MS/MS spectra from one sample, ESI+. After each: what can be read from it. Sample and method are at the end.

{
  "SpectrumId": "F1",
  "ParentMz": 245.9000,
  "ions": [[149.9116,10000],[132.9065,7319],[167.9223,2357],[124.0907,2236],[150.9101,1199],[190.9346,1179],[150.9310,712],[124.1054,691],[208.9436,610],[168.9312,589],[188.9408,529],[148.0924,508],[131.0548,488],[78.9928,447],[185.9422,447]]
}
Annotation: Likely inorganic or metal-containing ion. Observed at 0.0 min.

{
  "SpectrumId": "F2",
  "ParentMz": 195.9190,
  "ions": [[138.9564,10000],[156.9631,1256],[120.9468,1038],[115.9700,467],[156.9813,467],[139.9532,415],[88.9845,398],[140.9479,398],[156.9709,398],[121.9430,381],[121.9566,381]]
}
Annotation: Likely inorganic or metal-containing ion. Observed at 0.1 min.

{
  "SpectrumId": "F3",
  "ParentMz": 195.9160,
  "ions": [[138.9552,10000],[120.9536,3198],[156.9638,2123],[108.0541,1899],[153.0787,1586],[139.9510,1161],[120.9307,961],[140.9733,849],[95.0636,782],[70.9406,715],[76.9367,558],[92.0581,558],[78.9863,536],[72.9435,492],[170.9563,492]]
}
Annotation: Likely inorganic or metal-containing ion. Observed at 0.1 min.

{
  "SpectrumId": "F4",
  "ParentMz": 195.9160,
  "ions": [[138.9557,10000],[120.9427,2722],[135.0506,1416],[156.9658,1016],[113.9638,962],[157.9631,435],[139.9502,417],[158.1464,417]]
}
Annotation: Likely inorganic or metal-containing ion. Observed at 0.1 min.

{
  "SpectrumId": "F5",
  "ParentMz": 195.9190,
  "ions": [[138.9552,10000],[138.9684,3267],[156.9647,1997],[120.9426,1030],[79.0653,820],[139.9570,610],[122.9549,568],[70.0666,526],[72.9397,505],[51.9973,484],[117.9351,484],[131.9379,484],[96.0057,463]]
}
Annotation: Likely inorganic or metal-containing ion. Observed at 0.1 min.

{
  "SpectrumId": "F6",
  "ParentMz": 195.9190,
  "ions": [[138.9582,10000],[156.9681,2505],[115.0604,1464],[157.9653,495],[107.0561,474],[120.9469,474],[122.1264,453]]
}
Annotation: Likely inorganic or metal-containing ion. Observed at 0.2 min.

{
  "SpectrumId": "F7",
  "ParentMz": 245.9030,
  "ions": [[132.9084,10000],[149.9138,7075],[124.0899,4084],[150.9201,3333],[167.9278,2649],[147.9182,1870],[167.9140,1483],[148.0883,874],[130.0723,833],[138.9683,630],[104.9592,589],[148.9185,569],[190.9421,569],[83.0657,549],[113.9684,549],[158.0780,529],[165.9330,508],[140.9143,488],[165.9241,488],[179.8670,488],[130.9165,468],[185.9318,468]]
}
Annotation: Likely inorganic or metal-containing ion. Observed at 0.2 min.

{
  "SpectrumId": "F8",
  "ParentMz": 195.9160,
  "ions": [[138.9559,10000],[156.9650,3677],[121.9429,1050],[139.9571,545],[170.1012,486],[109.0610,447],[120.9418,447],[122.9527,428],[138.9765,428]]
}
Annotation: Likely inorganic or metal-containing ion. Observed at 0.2 min.

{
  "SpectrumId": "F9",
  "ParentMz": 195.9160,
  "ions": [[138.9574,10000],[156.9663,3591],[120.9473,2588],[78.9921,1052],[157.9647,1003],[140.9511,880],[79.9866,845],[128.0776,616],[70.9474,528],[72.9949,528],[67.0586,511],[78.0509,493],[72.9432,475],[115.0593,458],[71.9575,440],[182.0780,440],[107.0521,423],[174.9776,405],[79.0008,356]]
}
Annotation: Likely inorganic or metal-containing ion. Observed at 0.2 min.

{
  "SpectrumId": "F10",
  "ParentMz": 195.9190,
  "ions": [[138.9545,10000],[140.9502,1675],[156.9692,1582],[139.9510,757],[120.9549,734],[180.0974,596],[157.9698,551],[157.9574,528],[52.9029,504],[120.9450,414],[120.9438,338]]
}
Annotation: Likely inorganic or metal-containing ion. Observed at 0.2 min.

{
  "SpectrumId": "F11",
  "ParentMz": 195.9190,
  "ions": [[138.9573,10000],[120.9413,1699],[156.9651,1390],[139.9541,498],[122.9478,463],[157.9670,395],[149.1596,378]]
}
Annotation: Likely inorganic or metal-containing ion. Observed at 0.3 min.

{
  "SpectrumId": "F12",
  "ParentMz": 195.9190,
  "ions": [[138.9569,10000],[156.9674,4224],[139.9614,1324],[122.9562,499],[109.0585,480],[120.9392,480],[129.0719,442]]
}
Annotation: Likely inorganic or metal-containing ion. Observed at 0.3 min.

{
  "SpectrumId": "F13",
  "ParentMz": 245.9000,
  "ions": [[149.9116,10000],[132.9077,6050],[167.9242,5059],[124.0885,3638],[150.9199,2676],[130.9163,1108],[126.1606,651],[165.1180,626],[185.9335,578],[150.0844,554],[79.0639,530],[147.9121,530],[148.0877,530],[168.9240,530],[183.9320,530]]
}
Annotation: Likely inorganic or metal-containing ion. Observed at 0.3 min.

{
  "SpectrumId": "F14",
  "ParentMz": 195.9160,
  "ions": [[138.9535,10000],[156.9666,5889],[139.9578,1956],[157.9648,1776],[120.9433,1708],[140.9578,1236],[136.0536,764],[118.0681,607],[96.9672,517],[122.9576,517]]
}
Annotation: Likely inorganic or metal-containing ion. Observed at 0.4 min.

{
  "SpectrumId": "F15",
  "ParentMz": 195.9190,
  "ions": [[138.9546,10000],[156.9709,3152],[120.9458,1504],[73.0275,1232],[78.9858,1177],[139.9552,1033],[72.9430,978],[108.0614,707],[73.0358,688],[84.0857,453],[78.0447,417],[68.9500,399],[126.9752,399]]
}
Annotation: Likely inorganic or metal-containing ion. Observed at 0.4 min.

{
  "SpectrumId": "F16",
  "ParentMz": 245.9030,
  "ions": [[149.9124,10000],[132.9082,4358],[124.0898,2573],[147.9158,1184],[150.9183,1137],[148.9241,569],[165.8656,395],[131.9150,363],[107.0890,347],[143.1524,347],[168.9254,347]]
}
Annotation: Likely inorganic or metal-containing ion. Observed at 0.4 min.

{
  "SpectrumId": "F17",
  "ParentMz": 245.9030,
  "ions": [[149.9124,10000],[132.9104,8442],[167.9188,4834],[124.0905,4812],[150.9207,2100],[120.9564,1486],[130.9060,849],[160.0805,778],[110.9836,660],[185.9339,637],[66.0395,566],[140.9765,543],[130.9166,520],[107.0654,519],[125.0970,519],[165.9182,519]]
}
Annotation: Likely inorganic or metal-containing ion. Observed at 0.5 min.

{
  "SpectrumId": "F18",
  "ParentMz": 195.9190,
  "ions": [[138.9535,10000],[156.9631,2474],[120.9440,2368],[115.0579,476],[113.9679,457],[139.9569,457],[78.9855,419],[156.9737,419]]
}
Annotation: Likely inorganic or metal-containing ion. Observed at 0.5 min.

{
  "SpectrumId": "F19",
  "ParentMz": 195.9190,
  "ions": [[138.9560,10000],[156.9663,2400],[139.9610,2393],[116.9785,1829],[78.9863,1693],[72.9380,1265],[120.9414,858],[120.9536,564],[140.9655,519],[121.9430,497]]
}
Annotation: Likely inorganic or metal-containing ion. Observed at 0.5 min.

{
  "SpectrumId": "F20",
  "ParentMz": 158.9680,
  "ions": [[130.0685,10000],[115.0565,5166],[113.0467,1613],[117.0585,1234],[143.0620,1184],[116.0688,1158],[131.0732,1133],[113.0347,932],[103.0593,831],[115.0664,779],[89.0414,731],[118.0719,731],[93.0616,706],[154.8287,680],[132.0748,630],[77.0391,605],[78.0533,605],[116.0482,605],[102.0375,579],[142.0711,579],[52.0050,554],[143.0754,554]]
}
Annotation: Formula: undetermined. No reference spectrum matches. Observed at 0.6 min.

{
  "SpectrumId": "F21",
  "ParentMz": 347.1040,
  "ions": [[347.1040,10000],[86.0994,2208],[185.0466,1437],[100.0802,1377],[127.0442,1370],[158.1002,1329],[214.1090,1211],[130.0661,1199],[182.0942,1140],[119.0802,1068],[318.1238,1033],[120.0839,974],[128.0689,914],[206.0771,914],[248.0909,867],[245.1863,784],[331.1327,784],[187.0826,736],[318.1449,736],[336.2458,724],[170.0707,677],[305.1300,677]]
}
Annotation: By mass alone: 130.0661 C9H8N+. Formula: undetermined. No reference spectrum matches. Observed at 0.7 min.

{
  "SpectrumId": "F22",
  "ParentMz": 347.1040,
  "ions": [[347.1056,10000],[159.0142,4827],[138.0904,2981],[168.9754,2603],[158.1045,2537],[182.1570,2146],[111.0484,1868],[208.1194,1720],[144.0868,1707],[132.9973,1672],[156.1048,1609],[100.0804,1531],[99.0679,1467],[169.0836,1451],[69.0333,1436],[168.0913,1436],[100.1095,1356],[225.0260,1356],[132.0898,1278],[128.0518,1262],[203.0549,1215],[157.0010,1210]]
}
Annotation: Formula: undetermined. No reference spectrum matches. Observed at 0.7 min.

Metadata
Species: Rhizoctonia solani
Instrument: Xevo G2 Q-Tof
Preparation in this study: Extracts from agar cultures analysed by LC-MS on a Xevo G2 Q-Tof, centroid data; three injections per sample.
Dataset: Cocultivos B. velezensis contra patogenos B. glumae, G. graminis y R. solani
Tags: coculture
